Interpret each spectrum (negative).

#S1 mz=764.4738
| 59.0127 | 19 |
| 61.9872 | 4 |
| 78.9580 | 26 |
| 83.0491 | 8 |
| 152.9953 | 3 |
| 163.1124 | 6 | C11H15O-
| 165.1282 | 4 |
| 168.0428 | 7 | C4H11NO4P-
| 209.1182 | 92 | C12H17O3-
| 210.1217 | 5 |
| 224.0696 | 4 | C7H15NO5P-
| 227.1292 | 13 | C12H19O4-
| 241.1448 | 15 | C13H21O4-
| 255.2334 | 73 | C16H31O2-
| 256.2374 | 6 |
| 480.3090 | 5 | C23H47NO7P-
| 690.4368 | 100 | C35H65NO10P- (C3H6O2 lost)
| 691.4415 | 20 |
| 704.4534 | 9 | C36H67NO10P- (C2H4O2 lost)
-> A weak lead: PC 28:2;O2, C36H68NO10P, [M+CH3COO]-. Estimated probability 0.51. Energy setting: 27.5.

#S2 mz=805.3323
| 59.0127 | 24 |
| 71.0127 | 20 |
| 89.0233 | 15 |
| 96.9591 | 11 |
| 101.0235 | 9 |
| 113.0236 | 7 |
| 120.0811 | 13 | C8H10N-
| 122.0604 | 31 | C7H8NO-
| 125.0238 | 10 | C6H5O3-
| 134.0605 | 25 | C8H8NO-
| 152.0711 | 23 | C8H10NO2-
| 169.0141 | 8 | C7H5O5-
| 239.1195 | 7 | C15H15N2O-
| 251.1192 | 7 | C16H15N2O-
| 264.0909 | 11 | C16H12N2O2-•
| 265.0985 | 10 | C16H13N2O2-
| 279.1145 | 30 | C17H15N2O2-
| 291.1149 | 9 | C18H15N2O2-
| 490.1998 | 7 | C27H28N3O6-
| 611.2517 | 14 |
| 643.2797 | 28 |
| 644.2816 | 8 |
| 650.2371 | 10 | C33H36N3O11-
| 651.2436 | 11 |
| 682.2632 | 15 | C34H40N3O12-
| 773.3057 | 100 | C40H45N4O12- (CH4O lost)
| 774.3083 | 24 |
| 805.3321 | 50 | C41H49N4O13- (precursor)
-> [M-H]- of C41H50N4O13; a weak lead is C=CC1=C(C)C(Cc2[nH]c(C3c4[nH]c(Cc5[nH]c(C=O)c(C)c5CCOC5OC(CO)C(O)C(O)C5O)c(C)c4C(=O)C3C(=O)OC)c(CCC(=O)O)c2C)NC1=O or something close to it. Class: Tetrapyrroles and derivatives. Estimated probability 0.61. Energy setting: 27.5.
Candidates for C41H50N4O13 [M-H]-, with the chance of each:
61% C=CC1=C(C)C(Cc2[nH]c(C3c4[nH]c(Cc5[nH]c(C=O)c(C)c5CCOC5OC(CO)C(O)C(O)C5O)c(C)c4C(=O)C3C(=O)OC)c(CCC(=O)O)c2C)NC1=O
39% something else

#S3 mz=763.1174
| 123.0080 | 4 |
| 125.0237 | 4 |
| 185.0240 | 3 |
| 201.0191 | 4 |
| 203.0348 | 3 |
| 229.0143 | 7 |
| 231.0300 | 4 |
| 245.0096 | 4 |
| 249.0407 | 4 | C12H9O6-
| 257.0094 | 5 |
| 273.0048 | 4 |
| 275.0204 | 10 | C13H7O7-
| 299.9916 | 4 |
| 300.9997 | 100 |
| 302.0031 | 7 |
| 763.1168 | 40 | C36H27O19- (precursor)
-> Best ion formula, uncertain: C36H27O19-. Estimated probability 0.58. Energy setting: 27.5.
Candidates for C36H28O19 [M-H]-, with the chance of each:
14% O=C(C=Cc1ccccc1)OC1OC2COC(=O)c3cc(O)c(O)c(O)c3-c3c(cc(O)c(O)c3O)C(=O)OC2C(OC(=O)c2cc(O)c(O)c(O)c2)C1O
86% something else

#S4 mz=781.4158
| 78.9580 | 45 |
| 79.9563 | 8 |
| 80.9641 | 10 |
| 81.0335 | 2 |
| 83.0492 | 4 |
| 94.9799 | 1 |
| 96.9687 | 11 |
| 152.9955 | 10 | C3H6O5P-
| 163.1125 | 4 | C11H15O-
| 164.9856 | 2 |
| 165.1280 | 2 | C11H17O-
| 209.1183 | 46 | C12H17O3-
| 210.1213 | 2 |
| 223.0013 | 4 | C6H8O7P-
| 225.0077 | 4 |
| 227.1289 | 4 | C12H19O4-
| 241.0123 | 24 | C6H10O8P-
| 255.2335 | 25 | C16H31O2-
| 256.2369 | 2 |
| 259.0223 | 2 |
| 363.1237 | 1 |
| 391.2261 | 1 |
| 553.2806 | 2 |
| 763.3943 | 4 |
| 781.4154 | 100 | C37H66O15P- (precursor)
-> Probably PI 28:2;O2, C37H67O15P, as [M-H]-. Estimated probability 0.72. Energy setting: 27.5.

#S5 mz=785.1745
| 121.0288 | 100 | C7H5O2-
| 197.1181 | 7 | C11H17O3-
| 209.0455 | 68 | C10H9O5-
| 210.0487 | 4 |
| 313.0731 | 5 | C17H13O6-
| 401.0891 | 12 | C20H17O9-
-> [M-H]- of C40H34O17; best candidate, uncertain: O=C(O)c1ccc(C(=O)OCCOC(=O)c2ccc(C(=O)OCCOC(=O)c3ccc(C(=O)OCCOC(=O)c4ccc(C(=O)OCCO)cc4)cc3)cc2)cc1. Estimated probability 0.67. Energy setting: 27.5.
Candidates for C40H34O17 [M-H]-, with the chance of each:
67% O=C(O)c1ccc(C(=O)OCCOC(=O)c2ccc(C(=O)OCCOC(=O)c3ccc(C(=O)OCCOC(=O)c4ccc(C(=O)OCCO)cc4)cc3)cc2)cc1
33% something else

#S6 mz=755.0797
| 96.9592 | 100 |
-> No confident formula. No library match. Energy setting: 27.5.

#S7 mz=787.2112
| 61.9871 | 3 |
| 69.0334 | 4 |
| 71.0129 | 3 |
| 95.0129 | 10 |
| 96.9591 | 5 |
| 107.0130 | 12 |
| 111.0080 | 4 |
| 123.0080 | 32 |
| 125.0237 | 100 | C6H5O3-
| 126.0270 | 3 |
| 139.0030 | 9 |
| 140.0111 | 7 |
| 141.0190 | 3 |
| 151.0032 | 6 |
| 166.9982 | 9 |
| 168.0059 | 11 | C7H4O5-•
| 169.0138 | 94 | C7H5O5-
| 170.0171 | 4 |
| 211.0245 | 6 | C9H7O6-
| 465.1777 | 9 | C23H29O10-
| 483.1886 | 9 | C23H31O11-
| 617.1887 | 14 | C30H33O14-
| 635.1990 | 21 | C30H35O15-
| 636.2050 | 3 |
| 787.2104 | 92 | C37H39O19- (precursor)
-> C37H39O19-; most likely C37H40O19 as [M-H]-. No structure assigned. Estimated probability 0.75. Energy setting: 27.5.

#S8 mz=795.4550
| 59.0126 | 14 |
| 71.0127 | 6 |
| 101.0235 | 3 |
| 179.1443 | 3 |
| 195.1390 | 17 | C12H19O2-
| 205.1229 | 9 | C13H17O2-
| 223.1340 | 100 | C13H19O3-
| 224.1373 | 6 |
| 235.0821 | 5 | C9H15O7-
| 253.0933 | 18 | C9H17O8-
| 275.2018 | 5 | C18H27O2-
| 277.2175 | 6 | C18H29O2-
| 293.2130 | 78 | C18H29O3-
| 294.2163 | 6 |
| 459.2250 | 15 | C22H35O10-
| 735.4408 | 4 |
-> Best ion formula, uncertain: C42H67O14-. Estimated probability 0.63. Energy setting: 27.5.

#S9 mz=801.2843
| 59.0127 | 6 |
| 125.0237 | 4 |
| 137.0238 | 5 | C7H5O3-
| 151.0031 | 7 |
| 166.0267 | 32 | C8H6O4-•
| 181.0503 | 58 | C9H9O4-
| 275.0202 | 3 |
| 300.9997 | 11 |
| 316.9946 | 11 |
| 387.1090 | 7 | C20H19O8-
| 402.1330 | 9 |
| 417.1562 | 100 | C22H25O8-
| 418.1593 | 11 |
-> [M+CH3COO]- of C34H46O18; a weak lead is Eleutheroside E, COc1cc(C2OCC3C(c4cc(OC)c(OC5OC(CO)C(O)C(O)C5O)c(OC)c4)OCC23)cc(OC)c1OC1OC(CO)C(O)C(O)C1O or something close to it. Class: Lignan glycosides. Estimated probability 0.52. Energy setting: 27.5.
Candidates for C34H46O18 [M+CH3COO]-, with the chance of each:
52% Eleutheroside E, COc1cc(C2OCC3C(c4cc(OC)c(OC5OC(CO)C(O)C(O)C5O)c(OC)c4)OCC23)cc(OC)c1OC1OC(CO)C(O)C(O)C1O
48% something else

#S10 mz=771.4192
| 59.0126 | 17 |
| 71.0127 | 34 |
| 83.0491 | 8 |
| 89.0234 | 8 |
| 96.9593 | 8 |
| 97.0285 | 11 |
| 101.0235 | 13 | C4H5O3-
| 109.0650 | 9 | C7H9O-
| 125.0966 | 9 | C8H13O-
| 163.1125 | 17 | C11H15O-
| 165.1281 | 10 | C11H17O-
| 171.1023 | 88 | C9H15O3-
| 185.1182 | 10 | C10H17O3-
| 197.1183 | 17 | C11H17O3-
| 201.1132 | 37 | C10H17O4-
| 207.1027 | 30 | C12H15O3-
| 209.1183 | 92 | C12H17O3-
| 211.1338 | 12 | C12H19O3-
| 225.1133 | 55 | C12H17O4-
| 227.1292 | 16 | C12H19O4-
| 235.0826 | 10 | C9H15O7-
| 253.0933 | 37 | C9H17O8-
| 289.1817 | 20 | C18H25O3-
| 291.1973 | 59 | C18H27O3-
| 307.1921 | 14 | C18H27O4-
| 309.2078 | 100 | C18H29O4-
| 310.2117 | 10 |
| 461.2037 | 8 | C21H33O11-
-> Best ion formula, uncertain: C39H63O15-. Estimated probability 0.59. Energy setting: 27.5.

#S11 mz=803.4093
| 59.0126 | 9 |
| 71.0127 | 9 |
| 89.0234 | 8 |
| 101.0235 | 7 |
| 113.0236 | 4 |
| 125.0237 | 4 | C6H5O3-
| 183.1387 | 7 | C11H19O2-
| 211.1339 | 100 | C12H19O3-
| 212.1373 | 6 |
| 379.1251 | 4 | C15H23O11-
| 397.1360 | 20 | C15H25O12-
| 415.1468 | 4 | C15H27O13-
| 591.2673 | 5 | C27H43O14-
| 609.2782 | 6 | C27H45O15-
-> C39H63O17-; most likely C39H64O17 as [M-H]-. No structure assigned. Estimated probability 0.87. Energy setting: 27.5.

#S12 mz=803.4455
| 59.0126 | 16 |
| 61.9871 | 6 |
| 71.0127 | 42 |
| 85.0284 | 5 |
| 89.0234 | 11 |
| 96.9591 | 32 |
| 101.0235 | 12 |
| 109.0650 | 5 |
| 113.0236 | 6 | C5H5O3-
| 125.0238 | 5 | C6H5O3-
| 171.1022 | 33 | C9H15O3-
| 183.1387 | 8 | C11H19O2-
| 193.1228 | 7 | C12H17O2-
| 201.1129 | 11 | C10H17O4-
| 207.1025 | 15 | C12H15O3-
| 209.1182 | 32 | C12H17O3-
| 211.1338 | 100 | C12H19O3-
| 212.1372 | 6 |
| 225.1133 | 21 | C12H17O4-
| 225.1481 | 7 |
| 235.0823 | 7 | C9H15O7-
| 241.1442 | 11 | C13H21O4-
| 243.1610 | 5 | C13H23O4-
| 253.0934 | 12 | C9H17O8-
| 341.2337 | 50 | C19H33O5-
| 397.1355 | 19 | C15H25O12-
| 591.2671 | 5 | C27H43O14-
| 609.2802 | 6 |
-> Best ion formula, uncertain: C40H67O16-. Estimated probability 0.81. Energy setting: 27.5.

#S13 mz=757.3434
| 59.0126 | 6 |
| 61.9871 | 17 |
| 71.0127 | 22 |
| 83.0492 | 5 |
| 96.9591 | 7 |
| 99.0077 | 5 |
| 101.0234 | 6 |
| 109.0649 | 9 |
| 125.0235 | 5 |
| 163.1125 | 13 | C11H15O-
| 169.0141 | 4 | C7H5O5-
| 171.1025 | 7 | C9H15O3-
| 181.1231 | 8 | C11H17O2-
| 199.1339 | 5 | C11H19O3-
| 207.1026 | 45 | C12H15O3-
| 209.1182 | 100 | C12H17O3-
| 210.1212 | 6 |
| 225.1133 | 43 | C12H17O4-
| 227.1288 | 22 | C12H19O4-
| 243.1244 | 9 | C12H19O5-
| 253.0928 | 14 | C9H17O8-
| 461.2049 | 14 | C21H33O11-
| 479.2154 | 6 | C21H35O12-
| 653.3126 | 6 |
| 671.3309 | 12 | C33H51O14- (CH7ClO2 lost)
| 689.3417 | 17 | C33H53O15- (CH5ClO lost)
| 721.3655 | 8 | C34H57O16- (HCl lost)
| 757.3415 | 5 | C34H58ClO16- (precursor)
-> Best ion formula, uncertain: C34H58ClO16-. Estimated probability 0.56. Energy setting: 27.5.

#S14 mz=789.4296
| 59.0127 | 12 |
| 61.9873 | 9 |
| 71.0127 | 39 |
| 73.0283 | 6 |
| 83.0492 | 6 |
| 85.0285 | 8 |
| 89.0234 | 8 |
| 96.9592 | 34 |
| 101.0236 | 9 | C4H5O3-
| 113.0237 | 5 | C5H5O3-
| 116.9276 | 12 |
| 125.0238 | 6 | C6H5O3-
| 163.1124 | 11 | C11H15O-
| 171.1023 | 58 | C9H15O3-
| 201.1132 | 16 | C10H17O4-
| 207.1028 | 17 | C12H15O3-
| 209.1183 | 100 | C12H17O3-
| 210.1219 | 6 |
| 211.1340 | 17 | C12H19O3-
| 225.1134 | 37 | C12H17O4-
| 227.1286 | 12 | C12H19O4-
| 229.1444 | 10 | C12H21O4-
| 235.0827 | 10 | C9H15O7-
| 253.0934 | 28 | C9H17O8-
| 309.2072 | 9 | C18H29O4-
| 327.2185 | 83 | C18H31O5-
| 328.2220 | 6 |
| 461.2046 | 7 | C21H33O11-
-> C39H65O16-; most likely C39H66O16 as [M-H]-. No structure assigned. Estimated probability 0.81. Energy setting: 27.5.

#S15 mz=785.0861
| 123.0080 | 5 |
| 125.0237 | 11 | C6H5O3-
| 169.0137 | 9 | C7H5O5-
| 201.0189 | 4 |
| 203.0350 | 8 | C11H7O4-
| 229.0145 | 9 |
| 231.0300 | 9 | C12H7O5-
| 245.0093 | 5 |
| 248.0328 | 5 |
| 249.0406 | 15 | C12H9O6-
| 257.0094 | 7 |
| 258.0167 | 4 |
| 273.0051 | 5 |
| 275.0203 | 43 | C13H7O7-
| 276.0233 | 4 |
| 299.9915 | 3 |
| 300.9996 | 100 |
| 302.0030 | 9 |
| 633.0746 | 15 | C27H21O18-
| 634.0803 | 3 |
| 785.0854 | 18 | C34H25O22- (precursor)
-> C34H25O22-; most likely C34H26O22 as [M-H]-. No structure assigned. Class: Tannins. Estimated probability 0.99. Energy setting: 27.5.
Candidates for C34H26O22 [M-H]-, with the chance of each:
9% Tellimagrandin I, O=CC(OC(=O)c1cc(O)c(O)c(O)c1)C(OC(=O)c1cc(O)c(O)c(O)c1)C1OC(=O)c2cc(O)c(O)c(O)c2-c2c(cc(O)c(O)c2O)C(=O)OCC1O
6% O=C(OCC1OC(OC(=O)c2cc(O)c(O)c(O)c2)C(O)C2OC(=O)c3cc(O)c(O)c(O)c3-c3c(cc(O)c(O)c3O)C(=O)OC12)c1cc(O)c(O)c(O)c1
85% something else

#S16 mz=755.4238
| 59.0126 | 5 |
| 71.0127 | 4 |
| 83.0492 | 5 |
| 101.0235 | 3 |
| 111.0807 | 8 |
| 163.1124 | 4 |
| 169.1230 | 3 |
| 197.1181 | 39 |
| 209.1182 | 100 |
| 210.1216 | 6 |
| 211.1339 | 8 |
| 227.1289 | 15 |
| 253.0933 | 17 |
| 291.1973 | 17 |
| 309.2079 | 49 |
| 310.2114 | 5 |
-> Candidate ion formulas, none certain: C40H59N4O10-, score 0.08. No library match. Energy setting: 27.5.

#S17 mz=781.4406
| 59.0127 | 17 |
| 71.0127 | 5 |
| 78.9580 | 3 |
| 80.9641 | 5 |
| 97.0285 | 7 |
| 99.0078 | 10 |
| 163.1123 | 8 | C11H15O-
| 181.1231 | 17 | C11H17O2-
| 207.1026 | 51 | C12H15O3-
| 208.1062 | 4 |
| 225.1133 | 100 | C12H17O4-
| 226.1164 | 6 |
| 243.1240 | 11 | C12H19O5-
| 277.2179 | 88 | C18H29O2-
| 278.2216 | 7 |
| 443.1935 | 4 | C21H31O10-
| 461.2041 | 43 | C21H33O11-
| 462.2072 | 4 |
| 721.4180 | 30 | C39H61O12- (C2H4O2 lost)
| 722.4214 | 6 |
-> Best ion formula, uncertain: C41H65O14-. Estimated probability 0.58. Energy setting: 27.5.

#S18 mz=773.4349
| 59.0126 | 5 |
| 61.9872 | 4 |
| 71.0127 | 5 |
| 83.0491 | 5 |
| 85.0285 | 6 |
| 89.0234 | 4 |
| 96.9591 | 8 |
| 101.0235 | 4 |
| 163.1125 | 4 |
| 171.1023 | 16 | C9H15O3-
| 209.1183 | 100 | C12H17O3-
| 210.1215 | 6 |
| 211.1338 | 9 | C12H19O3-
| 227.1289 | 14 | C12H19O4-
| 229.1443 | 6 | C12H21O4-
| 235.0826 | 9 | C9H15O7-
| 253.0933 | 20 | C9H17O8-
| 291.1967 | 3 |
| 309.2079 | 8 | C18H29O4-
| 327.2184 | 60 | C18H31O5-
| 328.2214 | 6 |
-> Best ion formula, uncertain: C39H65O15-. Estimated probability 0.59. Energy setting: 27.5.

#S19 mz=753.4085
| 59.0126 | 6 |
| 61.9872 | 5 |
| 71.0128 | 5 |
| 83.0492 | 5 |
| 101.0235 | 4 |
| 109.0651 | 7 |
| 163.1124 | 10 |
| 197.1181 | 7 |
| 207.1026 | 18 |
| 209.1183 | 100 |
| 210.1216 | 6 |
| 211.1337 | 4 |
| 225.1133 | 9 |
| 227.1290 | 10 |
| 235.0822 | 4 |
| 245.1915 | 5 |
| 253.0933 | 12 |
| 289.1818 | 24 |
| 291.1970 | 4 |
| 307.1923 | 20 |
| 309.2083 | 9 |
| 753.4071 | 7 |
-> Candidate ion formulas, none certain: C40H57N4O10-, score 0.18. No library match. Energy setting: 27.5.

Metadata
Organism listed for the study: Vernicia fordii
Acquired on: Q Exactive
Dataset: Reference metabolome of Vernicia fordii, several tissues, redundant spectra removed
